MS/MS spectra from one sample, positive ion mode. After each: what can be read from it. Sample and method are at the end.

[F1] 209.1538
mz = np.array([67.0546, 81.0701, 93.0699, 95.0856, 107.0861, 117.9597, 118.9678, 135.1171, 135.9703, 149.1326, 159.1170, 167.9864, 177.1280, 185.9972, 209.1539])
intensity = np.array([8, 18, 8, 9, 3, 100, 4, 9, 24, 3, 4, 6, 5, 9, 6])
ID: Best ion formula, uncertain: C13H21O2+. Much of the strong signal is not assigned to this ion. Elutes at 424 s.

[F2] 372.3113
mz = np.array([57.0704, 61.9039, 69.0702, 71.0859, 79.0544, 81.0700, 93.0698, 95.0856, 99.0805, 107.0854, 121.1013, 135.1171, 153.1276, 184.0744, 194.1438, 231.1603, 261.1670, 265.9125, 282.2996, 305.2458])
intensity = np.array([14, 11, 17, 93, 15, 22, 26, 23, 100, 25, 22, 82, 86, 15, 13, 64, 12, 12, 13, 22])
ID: Best ion formula, uncertain: C21H42NO4+. This ion alone may not settle the call. Elutes at 432 s.
Fragment ions: 57.0704 C4H9+; 69.0702 C5H9+; 71.0859 C5H11+; 79.0544 C6H7+; 81.0700 C6H9+; 93.0698 C7H9+; 95.0856 C7H11+; 99.0805 C6H11O+; 107.0854 C8H11+; 121.1013 C9H13+; 135.1171 C10H15+; 153.1276 C10H17O+; 231.1603 C12H23O4+

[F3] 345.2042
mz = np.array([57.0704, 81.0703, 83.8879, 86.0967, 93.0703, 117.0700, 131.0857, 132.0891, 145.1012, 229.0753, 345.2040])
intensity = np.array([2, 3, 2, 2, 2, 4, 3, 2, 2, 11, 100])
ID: By mass alone: 145.1012 C11H13+, 131.0857 C10H11+, 117.0700 C9H9+, 93.0703 C7H9+, 86.0967 C5H12N+, 81.0703 C6H9+, 57.0704 C4H9+. No formula scored well. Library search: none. Elutes at 435 s.

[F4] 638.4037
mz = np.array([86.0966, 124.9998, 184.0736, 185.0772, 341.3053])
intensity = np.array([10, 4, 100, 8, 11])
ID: A weak lead: PC 23:1;O2, C31H60NO10P, [M+H]+. Elutes at 424 s.
Fragment ions: 86.0966 C5H12N+; 184.0736 C5H15NO4P+; 341.3053 C21H41O3+

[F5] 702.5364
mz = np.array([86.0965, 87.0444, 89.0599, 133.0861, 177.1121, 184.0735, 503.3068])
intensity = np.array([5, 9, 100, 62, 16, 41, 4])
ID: By mass alone: 133.0861 C6H13O3+, 89.0599 C4H9O2+, 87.0444 C4H7O2+. No formula scored well. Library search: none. Elutes at 437 s.

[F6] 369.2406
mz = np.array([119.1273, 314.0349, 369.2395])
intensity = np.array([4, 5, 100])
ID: Ion formula C22H34NaO3+; adduct and structure open. This ion alone may not settle the call. Elutes at 426 s.

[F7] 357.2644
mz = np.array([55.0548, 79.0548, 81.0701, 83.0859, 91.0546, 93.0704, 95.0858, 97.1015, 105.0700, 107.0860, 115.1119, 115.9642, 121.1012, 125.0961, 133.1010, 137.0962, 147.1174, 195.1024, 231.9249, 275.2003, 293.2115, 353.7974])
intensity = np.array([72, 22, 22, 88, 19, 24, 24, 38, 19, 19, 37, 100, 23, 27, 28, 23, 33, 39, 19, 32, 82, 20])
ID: By mass alone: 147.1174 C11H15+, 137.0962 C9H13O+, 133.1010 C10H13+, 125.0961 C8H13O+, 121.1012 C9H13+, 115.1119 C7H15O+, 107.0860 C8H11+, 105.0700 C8H9+, 97.1015 C7H13+, 95.0858 C7H11+, 93.0704 C7H9+, 91.0546 C7H7+, 83.0859 C6H11+, 81.0701 C6H9+, 79.0548 C6H7+, 55.0548 C4H7+. No formula scored well. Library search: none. Elutes at 426 s.

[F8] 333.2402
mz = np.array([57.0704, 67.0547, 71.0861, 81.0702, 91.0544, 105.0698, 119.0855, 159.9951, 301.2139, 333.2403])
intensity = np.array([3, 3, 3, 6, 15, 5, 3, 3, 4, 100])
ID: Best ion formula, uncertain: C19H34NaO3+. This ion alone may not settle the call. Elutes at 424 s.
Fragment ions: 57.0704 C4H9+; 67.0547 C5H7+; 71.0861 C5H11+; 81.0702 C6H9+; 91.0544 C7H7+; 105.0698 C8H9+; 119.0855 C9H11+; 301.2139 C18H30NaO2+ (CH4O lost); 333.2403 C19H34NaO3+ (precursor)

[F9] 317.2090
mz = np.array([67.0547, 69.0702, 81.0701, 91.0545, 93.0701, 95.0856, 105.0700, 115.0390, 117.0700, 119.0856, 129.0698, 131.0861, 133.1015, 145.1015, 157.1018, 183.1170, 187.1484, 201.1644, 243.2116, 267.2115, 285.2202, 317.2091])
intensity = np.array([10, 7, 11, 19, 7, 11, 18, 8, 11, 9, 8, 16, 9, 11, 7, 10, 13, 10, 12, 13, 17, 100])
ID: By mass alone: 133.1015 C10H13+, 119.0856 C9H11+, 117.0700 C9H9+, 115.0390 C5H7O3+, 105.0700 C8H9+, 95.0856 C7H11+, 93.0701 C7H9+, 91.0545 C7H7+, 81.0701 C6H9+, 69.0702 C5H9+, 67.0547 C5H7+. Ranked ion formulas (unconfirmed): C18H30NaO3+, score 0.25. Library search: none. Elutes at 435 s.

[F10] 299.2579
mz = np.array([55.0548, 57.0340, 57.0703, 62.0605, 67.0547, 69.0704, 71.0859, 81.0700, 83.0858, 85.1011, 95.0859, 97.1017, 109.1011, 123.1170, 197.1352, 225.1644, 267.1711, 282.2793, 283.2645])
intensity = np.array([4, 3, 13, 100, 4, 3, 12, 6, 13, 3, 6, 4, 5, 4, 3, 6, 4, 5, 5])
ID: Best ion formula, uncertain: C18H35O3+. Possibly formed in the source. Much of the strong signal is not assigned to this ion. Elutes at 433 s.

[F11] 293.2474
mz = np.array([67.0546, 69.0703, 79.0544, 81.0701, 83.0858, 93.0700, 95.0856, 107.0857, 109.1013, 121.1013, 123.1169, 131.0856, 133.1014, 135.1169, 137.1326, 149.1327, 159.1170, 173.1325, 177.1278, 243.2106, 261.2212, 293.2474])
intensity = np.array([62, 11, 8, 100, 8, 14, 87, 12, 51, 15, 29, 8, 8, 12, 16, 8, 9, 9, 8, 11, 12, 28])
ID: A weak lead: FA 18:3 methyl ester, C19H32O2, [M+H]+. Elutes at 424 s.
Fragment ions: 67.0546 C5H7+; 69.0703 C5H9+; 79.0544 C6H7+; 81.0701 C6H9+; 83.0858 C6H11+; 93.0700 C7H9+; 95.0856 C7H11+; 107.0857 C8H11+; 109.1013 C8H13+; 121.1013 C9H13+; 123.1169 C9H15+; 131.0856 C10H11+; 133.1014 C10H13+; 135.1169 C10H15+; 137.1326 C10H17+; 149.1327 C11H17+; 159.1170 C12H15+; 177.1278 C12H17O+; 243.2106 C18H27+ (CH6O2 lost); 261.2212 C18H29O+ (CH4O lost); 293.2474 C19H33O2+ (precursor)

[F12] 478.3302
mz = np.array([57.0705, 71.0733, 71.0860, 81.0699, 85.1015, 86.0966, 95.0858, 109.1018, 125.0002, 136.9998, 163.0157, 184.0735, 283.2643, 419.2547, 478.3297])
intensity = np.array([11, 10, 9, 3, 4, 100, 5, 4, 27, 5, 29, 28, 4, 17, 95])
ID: Probably LPC 16:0, C24H50NO7P, as [M+H-H2O]+. Elutes at 434 s.
Fragment ions: 57.0705 C4H9+; 71.0860 C5H11+; 85.1015 C6H13+; 86.0966 C5H12N+; 95.0858 C7H11+; 125.0002 C2H6O4P+; 136.9998 C3H6O4P+; 163.0157 C5H8O4P+; 184.0735 C5H15NO4P+; 419.2547 C21H40O6P+ (C3H9N lost); 478.3297 C24H49NO6P+ (precursor)

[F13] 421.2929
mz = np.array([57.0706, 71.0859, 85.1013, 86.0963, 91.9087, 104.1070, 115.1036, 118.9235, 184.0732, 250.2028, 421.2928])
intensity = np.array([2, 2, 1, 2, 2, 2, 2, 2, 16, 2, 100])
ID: By mass alone: 104.1070 C5H14NO+, 86.0963 C5H12N+, 85.1013 C6H13+, 71.0859 C5H11+, 57.0706 C4H9+. No formula scored well. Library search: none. Elutes at 422 s.

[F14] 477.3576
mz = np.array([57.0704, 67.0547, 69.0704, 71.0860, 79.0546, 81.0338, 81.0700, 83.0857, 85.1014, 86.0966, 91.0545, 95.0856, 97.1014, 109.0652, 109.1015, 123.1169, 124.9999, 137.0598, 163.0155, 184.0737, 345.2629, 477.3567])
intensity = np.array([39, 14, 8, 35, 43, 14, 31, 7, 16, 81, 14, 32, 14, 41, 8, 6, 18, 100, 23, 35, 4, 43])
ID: By mass alone: 123.1169 C9H15+, 109.1015 C8H13+, 109.0652 C7H9O+, 97.1014 C7H13+, 95.0856 C7H11+, 91.0545 C7H7+, 86.0966 C5H12N+, 85.1014 C6H13+, 83.0857 C6H11+, 81.0700 C6H9+, 81.0338 C5H5O+, 79.0546 C6H7+, 71.0860 C5H11+, 69.0704 C5H9+, 67.0547 C5H7+, 57.0704 C4H9+. No formula scored well. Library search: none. Elutes at 422 s.

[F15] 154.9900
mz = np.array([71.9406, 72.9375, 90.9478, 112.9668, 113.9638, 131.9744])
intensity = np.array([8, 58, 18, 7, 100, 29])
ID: Reads as inorganic or metal-containing ion. Elutes at 426 s.

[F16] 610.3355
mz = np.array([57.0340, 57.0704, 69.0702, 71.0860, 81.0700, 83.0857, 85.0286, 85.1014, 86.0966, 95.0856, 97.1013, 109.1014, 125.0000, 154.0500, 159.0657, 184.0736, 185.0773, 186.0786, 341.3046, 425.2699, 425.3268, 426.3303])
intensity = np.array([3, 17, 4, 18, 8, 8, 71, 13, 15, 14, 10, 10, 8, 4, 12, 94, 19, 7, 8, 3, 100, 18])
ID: A weak lead: PS 22:1;O, C28H52NO11P, [M+H]+. Elutes at 423 s.
Fragment ions: 57.0704 C4H9+; 69.0702 C5H9+; 71.0860 C5H11+; 81.0700 C6H9+; 83.0857 C6H11+; 85.0286 C4H5O2+; 85.1014 C6H13+; 86.0966 C5H12N+; 95.0856 C7H11+; 97.1013 C7H13+; 109.1014 C8H13+; 125.0000 C2H6O4P+; 154.0500 C7H8NO3+; 159.0657 C7H11O4+; 184.0736 C5H15NO4P+; 341.3046 C21H41O3+; 425.3268 C25H45O5+

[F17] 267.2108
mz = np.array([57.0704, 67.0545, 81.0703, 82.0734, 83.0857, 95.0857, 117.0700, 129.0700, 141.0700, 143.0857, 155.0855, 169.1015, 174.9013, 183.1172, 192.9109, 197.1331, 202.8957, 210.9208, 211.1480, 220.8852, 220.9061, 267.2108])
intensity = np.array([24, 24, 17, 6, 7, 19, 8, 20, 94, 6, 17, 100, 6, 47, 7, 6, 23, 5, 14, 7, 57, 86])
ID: Best ion formula, uncertain: C20H27+. Elutes at 428 s.
Fragment ions: 57.0704 C4H9+; 67.0545 C5H7+; 81.0703 C6H9+; 83.0857 C6H11+; 95.0857 C7H11+; 117.0700 C9H9+; 129.0700 C10H9+; 141.0700 C11H9+; 143.0857 C11H11+; 155.0855 C12H11+; 169.1015 C13H13+ (C7H14 lost); 183.1172 C14H15+ (C6H12 lost); 197.1331 C15H17+ (C5H10 lost); 211.1480 C16H19+ (C4H8 lost); 267.2108 C20H27+ (precursor)

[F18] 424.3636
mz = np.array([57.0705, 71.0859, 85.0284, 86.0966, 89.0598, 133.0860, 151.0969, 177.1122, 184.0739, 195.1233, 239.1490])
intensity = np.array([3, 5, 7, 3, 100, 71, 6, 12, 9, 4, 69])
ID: [M+NH4]+ of C22H46O6; probably Laureth-5, CCCCCCCCCCCCOCCOCCOCCOCCOCCO or a near isomer. Likely class: Organooxygen compounds. Elutes at 421 s.
Fragment ions: 71.0859 C5H11+; 85.0284 C4H5O2+; 151.0969 C6H15O4+; 195.1233 C8H19O5+; 239.1490 C10H23O6+
Ranked candidates for C22H46O6 [M+NH4]+: Laureth-5, CCCCCCCCCCCCOCCOCCOCCOCCOCCO: 0.49; CCCCCCCCCCC(C)OCCOCCOCCOCCOCCO: 0.17; CCCCCCCCCC(CC)OCCOCCOCCOCCOCCO: 0.09; CCCCCCCC(CCCC)OCCOCCOCCOCCOCCO: 0.04; not listed: 0.21

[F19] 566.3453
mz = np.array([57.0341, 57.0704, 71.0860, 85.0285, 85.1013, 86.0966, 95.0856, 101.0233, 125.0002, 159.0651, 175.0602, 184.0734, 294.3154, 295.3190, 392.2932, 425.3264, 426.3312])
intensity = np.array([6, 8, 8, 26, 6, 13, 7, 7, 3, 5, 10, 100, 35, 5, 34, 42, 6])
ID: Best ion formula, uncertain: C27H53NO9P+. Elutes at 425 s.
Fragment ions: 57.0341 C3H5O+; 57.0704 C4H9+; 71.0860 C5H11+; 85.0285 C4H5O2+; 85.1013 C6H13+; 86.0966 C5H12N+; 95.0856 C7H11+; 101.0233 C4H5O3+; 159.0651 C7H11O4+; 175.0602 C7H11O5+; 184.0734 C5H15NO4P+; 294.3154 C20H40N+; 392.2932 C20H43NO4P+; 425.3264 C25H45O5+

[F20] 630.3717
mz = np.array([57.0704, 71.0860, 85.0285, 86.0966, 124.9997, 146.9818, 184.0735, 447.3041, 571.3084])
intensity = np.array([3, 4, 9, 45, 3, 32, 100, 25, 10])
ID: Best ion formula, uncertain: C30H58NNaO9P+. Likely class: Glycerophospholipids. Elutes at 425 s.
Fragment ions: 85.0285 C4H5O2+; 86.0966 C5H12N+; 146.9818 C2H5NaO4P+; 447.3041 C27H44O3P+

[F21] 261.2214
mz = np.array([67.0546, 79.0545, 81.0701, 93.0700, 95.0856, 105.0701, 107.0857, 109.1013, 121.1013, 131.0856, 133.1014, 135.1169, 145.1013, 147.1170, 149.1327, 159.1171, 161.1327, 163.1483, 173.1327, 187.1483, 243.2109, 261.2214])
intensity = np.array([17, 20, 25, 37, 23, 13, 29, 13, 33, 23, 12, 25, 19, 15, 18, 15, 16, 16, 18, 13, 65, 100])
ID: A weak lead: FA 18:3, C18H30O2, [M+H-H2O]+. Elutes at 437 s.
Fragment ions: 67.0546 C5H7+; 79.0545 C6H7+; 81.0701 C6H9+; 93.0700 C7H9+; 95.0856 C7H11+; 105.0701 C8H9+; 107.0857 C8H11+; 109.1013 C8H13+; 121.1013 C9H13+; 131.0856 C10H11+; 133.1014 C10H13+; 135.1169 C10H15+; 145.1013 C11H13+; 147.1170 C11H15+; 149.1327 C11H17+; 159.1171 C12H15+; 161.1327 C12H17+; 163.1483 C12H19+ (C6H10O lost); 173.1327 C13H17+ (C5H12O lost); 187.1483 C14H19+ (C4H10O lost); 243.2109 C18H27+ (H2O lost); 261.2214 C18H29O+ (precursor)

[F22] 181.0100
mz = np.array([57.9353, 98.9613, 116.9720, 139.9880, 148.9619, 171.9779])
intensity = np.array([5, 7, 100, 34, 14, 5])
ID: Reads as inorganic or metal-containing ion. Elutes at 426 s.

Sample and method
Organism: Mus musculus
MS platform: Q Exactive
Preparation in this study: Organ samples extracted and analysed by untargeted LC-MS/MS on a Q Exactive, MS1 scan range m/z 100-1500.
Material: heart
Sex: female
Study: ABX 3D Mouse Plates 22-28
Tags: 3DMouse
